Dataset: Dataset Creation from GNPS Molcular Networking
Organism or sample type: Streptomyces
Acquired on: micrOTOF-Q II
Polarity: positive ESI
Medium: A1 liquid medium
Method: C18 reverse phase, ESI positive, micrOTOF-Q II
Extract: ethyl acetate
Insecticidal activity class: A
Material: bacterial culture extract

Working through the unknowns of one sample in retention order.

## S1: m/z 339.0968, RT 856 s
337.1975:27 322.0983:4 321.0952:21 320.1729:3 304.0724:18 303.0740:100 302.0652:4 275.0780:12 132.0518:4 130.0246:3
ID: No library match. No confident formula. Mass differences fit 2 H2O to 303.0740, CH2O2 + H2O to 275.0780.

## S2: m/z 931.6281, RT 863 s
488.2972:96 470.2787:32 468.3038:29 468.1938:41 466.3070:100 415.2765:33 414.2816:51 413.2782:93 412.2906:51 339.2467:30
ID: Ion formula probably C52H87N2O12+.
Annotated peaks: m/z 339.2467 C15H35N2O6+; m/z 412.2906 C19H42NO8+; m/z 466.3070 C33H40NO+; m/z 468.1938 C33H26NO2+; m/z 470.2787 C35H36N+

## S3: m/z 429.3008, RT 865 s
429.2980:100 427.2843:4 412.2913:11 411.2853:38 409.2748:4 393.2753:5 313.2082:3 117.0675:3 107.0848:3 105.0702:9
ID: Ion formula probably C27H41O4+.
Annotated peaks: m/z 105.0702 C8H9+; m/z 107.0848 C8H11+; m/z 117.0675 C9H9+; m/z 393.2753 C27H37O2+ (loss of 2 H2O); m/z 411.2853 C27H39O3+ (loss of H2O); m/z 429.2980 C27H41O4+ (precursor)

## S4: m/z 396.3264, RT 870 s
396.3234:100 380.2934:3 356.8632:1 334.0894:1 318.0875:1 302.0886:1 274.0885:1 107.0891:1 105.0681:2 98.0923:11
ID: Likely formula C27H41NO ([M+H]+, ion C27H42NO+).

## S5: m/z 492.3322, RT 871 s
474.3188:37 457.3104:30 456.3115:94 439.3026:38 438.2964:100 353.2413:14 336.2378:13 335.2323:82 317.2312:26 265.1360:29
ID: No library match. No confident formula. Mass differences fit H2O to 474.3188, 3 H2O to 438.2964.

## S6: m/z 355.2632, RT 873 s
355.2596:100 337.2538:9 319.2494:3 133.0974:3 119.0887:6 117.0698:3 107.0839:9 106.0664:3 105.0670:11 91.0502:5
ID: Ion formula probably C24H35O2+. Another ion of the same compound would help confirm this.

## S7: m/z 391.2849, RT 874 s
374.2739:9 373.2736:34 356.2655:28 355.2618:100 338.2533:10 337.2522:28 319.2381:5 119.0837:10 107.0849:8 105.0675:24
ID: Likely cholic acid, CC(CCC(=O)O)C1CCC2C3C(O)CC4CC(O)CCC4(C)C3CC(O)C12C or a close isomer (C24H40O5, [M+H-H2O]+).
Annotated peaks: m/z 105.0675 C8H9+; m/z 107.0849 C8H11+; m/z 119.0837 C9H11+; m/z 319.2381 C24H31+ (loss of H8O4); m/z 337.2522 C24H33O+ (loss of 3 H2O); m/z 355.2618 C24H35O2+ (loss of 2 H2O); m/z 373.2736 C24H37O3+ (loss of H2O)
Chance of each structure: Apocholic acid, CC(CCC(=O)O)C1CCC2=C3CCC4CC(O)CCC4(C)C3CC(O)C21C as [M+H]+, p=0.30; cholic acid, CC(CCC(=O)O)C1CCC2C3C(O)CC4CC(O)CCC4(C)C3CC(O)C12C as [M+H-H2O]+, p=0.17; 3a,7k-chenodeoxy-cholic-acid, CC(CCC(=O)O)C1CCC2C3C(=O)CC4CC(O)CCC4(C)C3CCC12C as [M+H]+, p=0.08; 3beta-Hydroxy-11-oxo-5beta-cholan-24-oic Acid, CC(CCC(=O)O)C1CCC2C3CCC4CC(O)CCC4(C)C3C(=O)CC12C as [M+H]+, p=0.06; none of these, p=0.39

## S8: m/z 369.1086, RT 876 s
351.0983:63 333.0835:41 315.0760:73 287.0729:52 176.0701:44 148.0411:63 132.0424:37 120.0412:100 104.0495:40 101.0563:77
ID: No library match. No confident formula. Mass differences fit 2 H2O to 333.0835, 3 H2O to 315.0760. Low-mass fragments fit 104.0495 C7H6N+.

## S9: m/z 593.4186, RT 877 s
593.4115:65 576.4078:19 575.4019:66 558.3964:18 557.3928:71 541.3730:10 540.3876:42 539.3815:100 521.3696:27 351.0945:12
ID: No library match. No confident formula. Mass differences fit H2O to 575.4019, 2 H2O to 557.3928, 3 H2O to 539.3815.

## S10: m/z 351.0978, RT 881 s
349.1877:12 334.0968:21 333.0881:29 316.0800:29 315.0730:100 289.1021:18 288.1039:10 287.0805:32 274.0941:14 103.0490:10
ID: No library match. Tentative formulas, best first: C11H19N4O7S+ (score 0.11, explains 72%). Mass differences fit 2 H2O to 315.0730, CH2O2 + H2O to 287.0805.

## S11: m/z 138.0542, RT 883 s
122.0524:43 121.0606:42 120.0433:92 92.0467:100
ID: Ion formula probably C7H8NO2+.

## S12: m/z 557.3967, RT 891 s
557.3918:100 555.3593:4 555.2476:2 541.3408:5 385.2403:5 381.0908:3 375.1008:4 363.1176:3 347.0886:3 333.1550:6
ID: Composition C31H54N2NaO5+; not identified further. Another ion of the same compound would help confirm this.

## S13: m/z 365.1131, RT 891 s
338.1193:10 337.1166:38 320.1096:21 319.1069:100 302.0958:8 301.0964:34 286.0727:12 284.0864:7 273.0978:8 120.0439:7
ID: Ion formula probably C20H17N2O5+.
Annotated peaks: m/z 120.0439 C7H6NO+; m/z 301.0964 C19H13N2O2+ (loss of CH2O2 + H2O); m/z 319.1069 C19H15N2O3+ (loss of CH2O2); m/z 337.1166 C19H17N2O4+ (loss of CO)
Chance of each structure for C20H16N2O5 [M+H]+: COc1cc(-c2nc(C(=O)O)cc3c2[nH]c2ccccc23)cc(OC)c1O, p=0.21; none of these, p=0.79

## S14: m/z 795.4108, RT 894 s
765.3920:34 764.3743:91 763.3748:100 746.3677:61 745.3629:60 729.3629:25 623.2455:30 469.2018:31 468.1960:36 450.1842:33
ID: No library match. No confident formula. Mass differences fit CH2O to 765.3920, CH4O to 763.3748.

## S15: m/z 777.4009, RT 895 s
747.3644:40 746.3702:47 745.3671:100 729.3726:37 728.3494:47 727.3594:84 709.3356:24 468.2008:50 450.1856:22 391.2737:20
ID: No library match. No confident formula. Mass differences fit CH4O to 745.3671, C5H8 to 709.3356.

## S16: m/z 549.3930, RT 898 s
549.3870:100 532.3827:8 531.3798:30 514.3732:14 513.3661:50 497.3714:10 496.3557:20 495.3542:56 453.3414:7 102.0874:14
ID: Ion formula probably C31H53N2O6+.
Annotated peaks: m/z 495.3542 C31H47N2O3+ (loss of 3 H2O); m/z 513.3661 C31H49N2O4+ (loss of 2 H2O); m/z 531.3798 C31H51N2O5+ (loss of H2O); m/z 549.3870 C31H53N2O6+ (precursor)

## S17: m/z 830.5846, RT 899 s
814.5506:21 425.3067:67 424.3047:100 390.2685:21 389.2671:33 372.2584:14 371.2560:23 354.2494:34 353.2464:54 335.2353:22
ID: [2M+NH4]+ of C24H38O5; a weak lead is 3-alpha-7-beta-12-keto, CC(CCC(=O)O)C1CCC2C3C(O)CC4CC(O)CCC4(C)C3CC(=O)C12C or something close to it. Another ion of the same compound would help confirm this.
Annotated peaks: m/z 335.2353 C24H31O+; m/z 353.2464 C24H33O2+; m/z 354.2494 C16H36NO7+; m/z 371.2560 C24H35O3+; m/z 389.2671 C24H37O4+; m/z 424.3047 C24H42NO5+; m/z 814.5506 C47H76NO10+ (loss of CH4)

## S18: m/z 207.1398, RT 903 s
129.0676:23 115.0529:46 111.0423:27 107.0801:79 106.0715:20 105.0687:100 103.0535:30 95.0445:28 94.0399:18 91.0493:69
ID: Ion formula probably C13H19O2+. Much of the strong signal is not assigned to this ion.

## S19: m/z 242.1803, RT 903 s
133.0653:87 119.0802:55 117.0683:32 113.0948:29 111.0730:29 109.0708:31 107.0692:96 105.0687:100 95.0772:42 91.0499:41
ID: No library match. No confident formula.

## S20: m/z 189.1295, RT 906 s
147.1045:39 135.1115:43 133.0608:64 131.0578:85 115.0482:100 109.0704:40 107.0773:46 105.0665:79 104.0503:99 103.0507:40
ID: Ion formula probably C13H17O+. The call may need more than this one scan. Much of the strong signal is not assigned to this ion.

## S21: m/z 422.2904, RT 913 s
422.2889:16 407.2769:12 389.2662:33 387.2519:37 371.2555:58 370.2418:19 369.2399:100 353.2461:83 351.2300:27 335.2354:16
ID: Likely formula C24H36O5 ([M+NH4]+, ion C24H40NO5+).

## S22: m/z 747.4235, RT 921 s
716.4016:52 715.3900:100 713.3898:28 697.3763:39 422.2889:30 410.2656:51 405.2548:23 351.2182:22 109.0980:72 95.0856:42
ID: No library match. No confident formula. Mass differences fit CH4O to 715.3900. Low-mass fragments fit 95.0856 C7H11+.

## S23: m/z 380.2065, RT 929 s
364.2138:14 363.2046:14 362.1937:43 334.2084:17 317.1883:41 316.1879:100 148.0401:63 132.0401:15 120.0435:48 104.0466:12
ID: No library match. No confident formula. Mass differences fit H2O to 362.1937, CH2O2 + H2O to 316.1879.

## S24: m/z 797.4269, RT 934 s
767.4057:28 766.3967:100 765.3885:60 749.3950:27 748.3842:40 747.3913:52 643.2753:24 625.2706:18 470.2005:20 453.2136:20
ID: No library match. No confident formula. Mass differences fit CH2O to 767.4057, CH4O to 765.3885.

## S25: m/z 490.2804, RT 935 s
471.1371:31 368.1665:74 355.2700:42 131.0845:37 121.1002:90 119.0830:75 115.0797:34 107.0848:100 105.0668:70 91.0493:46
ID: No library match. No confident formula.

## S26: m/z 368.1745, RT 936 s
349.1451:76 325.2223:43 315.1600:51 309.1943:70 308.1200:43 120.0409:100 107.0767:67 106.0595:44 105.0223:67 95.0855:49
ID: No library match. No confident formula. Low-mass fragments fit 95.0855 C7H11+.

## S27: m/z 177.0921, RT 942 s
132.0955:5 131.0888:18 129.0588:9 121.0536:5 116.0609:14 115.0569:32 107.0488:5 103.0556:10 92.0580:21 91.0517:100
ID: Likely formula C11H12O2 ([M+H]+, ion C11H13O2+). Much of the strong signal is not assigned to this ion.

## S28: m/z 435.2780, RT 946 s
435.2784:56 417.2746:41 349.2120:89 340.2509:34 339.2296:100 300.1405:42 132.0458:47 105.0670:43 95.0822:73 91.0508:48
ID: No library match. No confident formula.

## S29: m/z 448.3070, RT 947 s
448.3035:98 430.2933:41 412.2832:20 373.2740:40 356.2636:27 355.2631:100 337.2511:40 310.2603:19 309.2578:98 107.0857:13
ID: Likely formula C26H41NO5 ([M+H]+, ion C26H42NO5+). Likely class: Steroids and steroid derivatives.
Annotated peaks: m/z 107.0857 C8H11+; m/z 309.2578 C23H33+ (loss of C3H9NO5); m/z 337.2511 C24H33O+ (loss of C2H9NO4); m/z 355.2631 C24H35O2+ (loss of C2H7NO3); m/z 373.2740 C24H37O3+ (loss of C2H5NO2); m/z 412.2832 C26H38NO3+ (loss of 2 H2O); m/z 430.2933 C26H40NO4+ (loss of H2O); m/z 448.3035 C26H42NO5+ (precursor)
Chance of each structure for C26H41NO5 [M+H]+: CC(CCC(=O)NCC(=O)O)C1CCC2C3CCC4CC(O)CCC4(C)C3CC(=O)C12C (in silico), p=0.16; none of these, p=0.84

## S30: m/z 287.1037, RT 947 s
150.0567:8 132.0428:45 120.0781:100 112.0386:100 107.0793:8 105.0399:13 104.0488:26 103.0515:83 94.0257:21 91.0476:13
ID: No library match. Tentative formulas, best first: C15H15N2O4+ (score 0.86, explains 75%). Top candidate: [M+H]+ of C15H14N2O4. If C15H15N2O4+: main product ions: 132.0428 C8H6NO+, 112.0386 C5H6NO2+, 104.0488 C7H6N+, 103.0515 C3H7N2O2+.
